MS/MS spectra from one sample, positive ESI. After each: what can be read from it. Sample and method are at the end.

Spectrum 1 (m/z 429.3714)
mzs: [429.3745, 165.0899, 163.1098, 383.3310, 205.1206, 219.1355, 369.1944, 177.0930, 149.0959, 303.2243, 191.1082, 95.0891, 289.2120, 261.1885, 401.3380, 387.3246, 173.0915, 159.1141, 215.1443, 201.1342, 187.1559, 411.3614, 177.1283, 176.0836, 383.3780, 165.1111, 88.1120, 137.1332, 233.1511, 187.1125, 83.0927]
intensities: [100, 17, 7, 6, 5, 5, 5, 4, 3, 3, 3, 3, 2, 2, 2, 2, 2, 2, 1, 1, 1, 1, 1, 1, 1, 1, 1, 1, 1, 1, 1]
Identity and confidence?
Best ion formula, uncertain: C29H49O2+. A better scan would help confirm this. tR 509 s.

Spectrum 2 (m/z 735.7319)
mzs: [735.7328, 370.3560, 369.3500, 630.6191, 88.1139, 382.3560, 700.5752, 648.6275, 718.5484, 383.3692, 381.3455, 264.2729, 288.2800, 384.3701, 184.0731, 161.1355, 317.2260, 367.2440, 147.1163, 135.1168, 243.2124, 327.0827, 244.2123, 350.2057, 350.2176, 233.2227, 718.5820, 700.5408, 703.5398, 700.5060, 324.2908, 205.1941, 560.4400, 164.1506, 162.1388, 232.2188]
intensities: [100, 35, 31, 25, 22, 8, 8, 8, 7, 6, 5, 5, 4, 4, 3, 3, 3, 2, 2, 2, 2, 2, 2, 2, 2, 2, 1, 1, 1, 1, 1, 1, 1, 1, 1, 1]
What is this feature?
By mass alone: 147.1163 C11H15+, 135.1168 C10H15+. No formula scored well. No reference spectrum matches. tR 513 s.

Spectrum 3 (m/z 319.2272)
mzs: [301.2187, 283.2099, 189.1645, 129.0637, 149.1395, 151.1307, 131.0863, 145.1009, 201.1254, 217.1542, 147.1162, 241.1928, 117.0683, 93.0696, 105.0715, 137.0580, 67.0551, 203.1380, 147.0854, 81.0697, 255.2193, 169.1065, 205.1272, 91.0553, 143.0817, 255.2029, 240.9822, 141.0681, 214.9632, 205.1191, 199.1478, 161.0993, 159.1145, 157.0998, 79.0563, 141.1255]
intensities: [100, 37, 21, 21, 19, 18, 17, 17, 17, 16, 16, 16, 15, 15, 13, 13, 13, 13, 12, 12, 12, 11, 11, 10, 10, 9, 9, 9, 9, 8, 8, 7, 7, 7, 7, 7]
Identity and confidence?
Mass differences fit H2O to 301.2187. By mass alone: 149.1395 C5H17N4O+, 147.1162 C11H15+, 145.1009 C11H13+, 131.0863 C10H11+, 93.0696 C7H9+, 91.0553 C7H7+, 81.0697 C6H9+, 67.0551 C5H7+. No formula scored well. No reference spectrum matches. tR 514 s.

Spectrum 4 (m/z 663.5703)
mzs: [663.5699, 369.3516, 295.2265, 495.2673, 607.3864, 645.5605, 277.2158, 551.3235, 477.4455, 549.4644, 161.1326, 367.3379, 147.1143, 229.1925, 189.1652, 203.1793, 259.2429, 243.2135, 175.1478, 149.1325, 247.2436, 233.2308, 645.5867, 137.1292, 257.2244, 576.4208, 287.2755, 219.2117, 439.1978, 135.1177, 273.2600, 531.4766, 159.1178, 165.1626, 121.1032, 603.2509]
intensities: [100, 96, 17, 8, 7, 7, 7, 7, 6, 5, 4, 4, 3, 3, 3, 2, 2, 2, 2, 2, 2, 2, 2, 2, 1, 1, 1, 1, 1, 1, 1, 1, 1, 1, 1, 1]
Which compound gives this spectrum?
C45H75O3+; most likely C45H74O3 as [M+H]+. No structure assigned. tR 515 s.
Candidates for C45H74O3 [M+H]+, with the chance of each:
- CCCCCc1oc(CCCCCCC(=O)OC2CCC3(C)C(=CCC4C3CCC3(C)C(C(C)CCCC(C)C)CCC43)C2)c(C)c1C (0.14)
- other (0.86)
Peak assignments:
- m/z 277.2158 C18H29O2+
- m/z 295.2265 C18H31O3+
- m/z 369.3516 C27H45+
- m/z 477.4455 C35H57+ loss of C10H18O3
- m/z 549.4644 C38H61O2+ loss of C7H14O
- m/z 645.5605 C45H73O2+ loss of H2O
- m/z 663.5699 C45H75O3+ (precursor)

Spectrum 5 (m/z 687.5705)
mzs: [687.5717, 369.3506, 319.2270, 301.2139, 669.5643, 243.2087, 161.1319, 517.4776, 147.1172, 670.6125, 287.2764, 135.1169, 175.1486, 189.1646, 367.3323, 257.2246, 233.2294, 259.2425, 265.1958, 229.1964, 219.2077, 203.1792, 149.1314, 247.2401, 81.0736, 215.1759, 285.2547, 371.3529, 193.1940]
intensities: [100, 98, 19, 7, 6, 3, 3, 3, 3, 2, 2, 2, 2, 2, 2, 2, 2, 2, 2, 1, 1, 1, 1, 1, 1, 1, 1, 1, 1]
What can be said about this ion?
Best ion formula, uncertain: C47H75O3+. This ion alone may not settle the call. tR 515 s.
Peak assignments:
- m/z 319.2270 C20H31O3+
- m/z 369.3506 C27H45+
- m/z 669.5643 C47H73O2+ loss of H2O
- m/z 687.5717 C47H75O3+ (precursor)

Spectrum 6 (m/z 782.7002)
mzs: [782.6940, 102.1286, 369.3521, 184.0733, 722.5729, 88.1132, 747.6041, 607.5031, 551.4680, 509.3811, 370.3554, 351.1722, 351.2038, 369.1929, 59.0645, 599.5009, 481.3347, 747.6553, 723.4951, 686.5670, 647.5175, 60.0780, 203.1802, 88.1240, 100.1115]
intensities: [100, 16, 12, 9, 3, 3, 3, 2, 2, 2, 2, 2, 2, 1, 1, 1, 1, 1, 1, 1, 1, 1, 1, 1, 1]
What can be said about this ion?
By mass alone: 102.1286 C6H16N+, 88.1132 C5H14N+. No formula scored well. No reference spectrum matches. tR 516 s.

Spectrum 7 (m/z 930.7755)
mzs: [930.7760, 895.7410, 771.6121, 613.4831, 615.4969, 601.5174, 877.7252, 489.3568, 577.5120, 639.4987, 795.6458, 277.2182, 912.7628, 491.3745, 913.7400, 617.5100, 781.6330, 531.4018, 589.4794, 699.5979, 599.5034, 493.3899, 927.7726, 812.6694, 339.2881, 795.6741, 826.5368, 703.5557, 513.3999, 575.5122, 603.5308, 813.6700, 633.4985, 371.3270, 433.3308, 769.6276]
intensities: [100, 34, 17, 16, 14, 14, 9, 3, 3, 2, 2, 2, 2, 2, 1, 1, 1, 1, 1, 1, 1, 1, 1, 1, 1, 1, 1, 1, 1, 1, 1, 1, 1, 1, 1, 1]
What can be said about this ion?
C57H104NO8+; most likely C57H100O8 as [M+NH4]+. No structure assigned. Class: Glycerolipids. tR 516 s.
Peak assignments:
- m/z 277.2182 C18H29O2+
- m/z 489.3568 C30H49O5+
- m/z 491.3745 C30H51O5+
- m/z 531.4018 C33H55O5+
- m/z 601.5174 C39H69O4+
- m/z 613.4831 C39H65O5+
- m/z 615.4969 C39H67O5+
- m/z 771.6121 C48H83O7+ loss of C9H21NO
- m/z 877.7252 C57H97O6+ loss of 2 H2O + NH3
- m/z 895.7410 C57H99O7+ loss of H2O + NH3
- m/z 912.7628 C57H102NO7+ loss of H2O
- m/z 930.7760 C57H104NO8+ (precursor)

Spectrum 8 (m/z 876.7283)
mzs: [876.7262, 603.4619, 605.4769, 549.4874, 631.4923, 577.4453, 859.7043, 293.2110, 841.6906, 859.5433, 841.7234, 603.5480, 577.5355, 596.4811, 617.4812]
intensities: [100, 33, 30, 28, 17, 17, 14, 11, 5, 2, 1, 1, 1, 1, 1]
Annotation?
Best ion formula, uncertain: C53H98NO8+. tR 518 s.
Peak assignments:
- m/z 293.2110 C18H29O3+
- m/z 549.4874 C35H65O4+
- m/z 577.4453 C35H61O6+
- m/z 603.4619 C37H63O6+
- m/z 605.4769 C37H65O6+
- m/z 631.4923 C39H67O6+
- m/z 841.6906 C53H93O7+ loss of H2O + NH3
- m/z 859.7043 C53H95O8+ loss of NH3
- m/z 876.7262 C53H98NO8+ (precursor)

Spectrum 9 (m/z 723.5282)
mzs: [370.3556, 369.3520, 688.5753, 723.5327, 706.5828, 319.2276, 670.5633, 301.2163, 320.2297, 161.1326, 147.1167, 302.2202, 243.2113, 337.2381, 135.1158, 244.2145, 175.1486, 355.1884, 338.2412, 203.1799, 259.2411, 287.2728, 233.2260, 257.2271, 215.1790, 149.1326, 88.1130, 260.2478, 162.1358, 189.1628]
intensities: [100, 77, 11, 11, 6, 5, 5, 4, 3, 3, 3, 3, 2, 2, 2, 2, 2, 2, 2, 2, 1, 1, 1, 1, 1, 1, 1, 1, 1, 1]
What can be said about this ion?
Best ion formula, uncertain: C47H72NaO4+. This ion alone may not settle the call. tR 522 s.
Peak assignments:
- m/z 319.2276 C20H31O3+
- m/z 723.5327 C47H72NaO4+ (precursor)

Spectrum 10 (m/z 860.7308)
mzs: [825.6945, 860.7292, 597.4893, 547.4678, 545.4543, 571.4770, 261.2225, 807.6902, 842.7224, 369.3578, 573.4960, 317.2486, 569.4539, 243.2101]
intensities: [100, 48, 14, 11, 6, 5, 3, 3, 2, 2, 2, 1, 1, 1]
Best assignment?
C53H98NO7+; most likely C53H94O7 as [M+NH4]+. No structure assigned. tR 523 s.
Peak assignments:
- m/z 545.4543 C35H61O4+
- m/z 825.6945 C53H93O6+ loss of H2O + NH3
- m/z 860.7292 C53H98NO7+ (precursor)

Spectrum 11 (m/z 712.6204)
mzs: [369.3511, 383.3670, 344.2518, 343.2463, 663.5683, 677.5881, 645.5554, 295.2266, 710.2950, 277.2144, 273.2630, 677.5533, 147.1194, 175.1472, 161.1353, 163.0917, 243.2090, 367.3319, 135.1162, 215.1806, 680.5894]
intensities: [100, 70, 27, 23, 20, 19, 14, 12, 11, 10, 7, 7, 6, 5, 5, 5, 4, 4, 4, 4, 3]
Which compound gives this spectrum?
Best ion formula, uncertain: C46H82NO4+. tR 526 s.
Candidates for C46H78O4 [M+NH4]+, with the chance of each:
- CCCCCCCCC=CCCCCCCCC(=O)OC(=O)OC1CCC2(C)C(=CCC3C2CCC2(C)C(C(C)CCCC(C)C)CCC32)C1 (0.26)
- CCCCCC=CC=CC(CCCCCCCC(=O)OC1CCC2(C)C(=CCC3C2CCC2(C)C(C(C)CCC(C)C(C)C)CCC32)C1)OO (in silico) (0.04)
- other (0.70)
Peak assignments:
- m/z 135.1162 C10H15+
- m/z 295.2266 C18H31O3+
- m/z 344.2518 C26H32+•
- m/z 369.3511 C27H45+
- m/z 383.3670 C28H47+
- m/z 663.5683 C45H75O3+ loss of CH7NO
- m/z 677.5881 C46H77O3+ loss of H2O + NH3

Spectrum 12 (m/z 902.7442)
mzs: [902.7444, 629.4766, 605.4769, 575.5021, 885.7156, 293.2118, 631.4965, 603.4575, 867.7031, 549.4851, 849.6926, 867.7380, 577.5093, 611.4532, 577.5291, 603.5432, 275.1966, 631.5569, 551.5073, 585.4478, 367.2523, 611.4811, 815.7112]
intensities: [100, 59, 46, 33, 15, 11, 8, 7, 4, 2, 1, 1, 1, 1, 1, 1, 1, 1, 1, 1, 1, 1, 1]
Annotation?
Best ion formula, uncertain: C55H100NO8+. tR 526 s.
Peak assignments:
- m/z 293.2118 C18H29O3+
- m/z 575.5021 C37H67O4+
- m/z 605.4769 C37H65O6+
- m/z 629.4766 C39H65O6+
- m/z 631.4965 C39H67O6+
- m/z 867.7031 C55H95O7+ loss of H2O + NH3
- m/z 885.7156 C55H97O8+ loss of NH3
- m/z 902.7444 C55H100NO8+ (precursor)

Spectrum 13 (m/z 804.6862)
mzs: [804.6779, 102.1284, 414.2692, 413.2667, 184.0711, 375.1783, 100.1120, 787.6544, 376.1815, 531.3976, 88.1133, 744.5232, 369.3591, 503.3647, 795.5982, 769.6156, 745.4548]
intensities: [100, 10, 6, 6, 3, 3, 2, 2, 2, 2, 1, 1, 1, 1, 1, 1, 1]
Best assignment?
By mass alone: 102.1284 C6H16N+, 100.1120 C6H14N+. No formula scored well. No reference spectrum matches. tR 529 s.

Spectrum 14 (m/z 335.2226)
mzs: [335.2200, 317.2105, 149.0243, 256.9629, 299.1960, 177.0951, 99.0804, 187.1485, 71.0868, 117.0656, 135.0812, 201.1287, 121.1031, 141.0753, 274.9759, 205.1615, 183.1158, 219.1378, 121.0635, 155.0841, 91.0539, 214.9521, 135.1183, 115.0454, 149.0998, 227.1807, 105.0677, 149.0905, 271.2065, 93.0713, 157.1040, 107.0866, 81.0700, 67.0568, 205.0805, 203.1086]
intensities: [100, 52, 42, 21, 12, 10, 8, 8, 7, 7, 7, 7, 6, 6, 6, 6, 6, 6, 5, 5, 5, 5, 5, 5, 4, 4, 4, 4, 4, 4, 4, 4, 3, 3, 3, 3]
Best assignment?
Best ion formula, uncertain: C20H31O4+. tR 530 s.
Peak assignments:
- m/z 81.0700 C6H9+
- m/z 91.0539 C7H7+
- m/z 99.0804 C6H11O+
- m/z 107.0866 C8H11+
- m/z 135.0812 C9H11O+
- m/z 149.0243 C8H5O3+ loss of C12H26O
- m/z 187.1485 C14H19+ loss of C6H12O4
- m/z 201.1287 C14H17O+ loss of C6H14O3
- m/z 219.1378 C14H19O2+ loss of C6H12O2
- m/z 227.1807 C17H23+ loss of C3H8O4
- m/z 271.2065 C19H27O+ loss of CH2O2 + H2O
- m/z 317.2105 C20H29O3+ loss of H2O
- m/z 335.2200 C20H31O4+ (precursor)

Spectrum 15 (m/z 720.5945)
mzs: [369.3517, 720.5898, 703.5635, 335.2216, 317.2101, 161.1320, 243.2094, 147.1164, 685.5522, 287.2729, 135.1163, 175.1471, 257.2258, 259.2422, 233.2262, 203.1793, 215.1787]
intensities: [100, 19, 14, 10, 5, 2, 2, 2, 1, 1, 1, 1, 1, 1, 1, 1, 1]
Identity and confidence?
Tentatively CCCCCC(O)C=CC1C(=O)C=CC1CC=CCCCC(=O)OC1CCC2(C)C(=CCC3C2CCC2(C)C(C(C)CCCC(C)C)CCC32)C1 (C47H74O4, [M+NH4]+). Class: Steroids and steroid derivatives. tR 531 s.
Candidates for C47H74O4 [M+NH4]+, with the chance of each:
- CCCCCC(O)C=CC1C(=O)C=CC1CC=CCCCC(=O)OC1CCC2(C)C(=CCC3C2CCC2(C)C(C(C)CCCC(C)C)CCC32)C1 (0.62)
- other (0.38)
Peak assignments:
- m/z 317.2101 C20H29O3+
- m/z 335.2216 C20H31O4+
- m/z 369.3517 C27H45+
- m/z 703.5635 C47H75O4+ loss of NH3
- m/z 720.5898 C47H78NO4+ (precursor)

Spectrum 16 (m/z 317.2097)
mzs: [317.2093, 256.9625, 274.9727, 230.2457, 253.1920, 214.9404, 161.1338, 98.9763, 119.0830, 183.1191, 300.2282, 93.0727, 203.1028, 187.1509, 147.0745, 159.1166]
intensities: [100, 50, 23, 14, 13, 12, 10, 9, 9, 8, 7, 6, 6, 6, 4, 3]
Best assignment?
Best ion formula, uncertain: C20H29O3+. A better scan would help confirm this. tR 532 s.

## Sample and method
Organism or sample type: Rattus norvegicus
Study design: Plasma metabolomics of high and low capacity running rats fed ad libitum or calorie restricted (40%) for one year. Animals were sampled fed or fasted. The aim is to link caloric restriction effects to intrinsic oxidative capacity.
Genotype: low capacity runner
Method: reversed phase LC-QTOF
Feeding state: Fed
Material: plasma
Time: 52 weeks of diet
Treatment: ad libitum feeding
Project: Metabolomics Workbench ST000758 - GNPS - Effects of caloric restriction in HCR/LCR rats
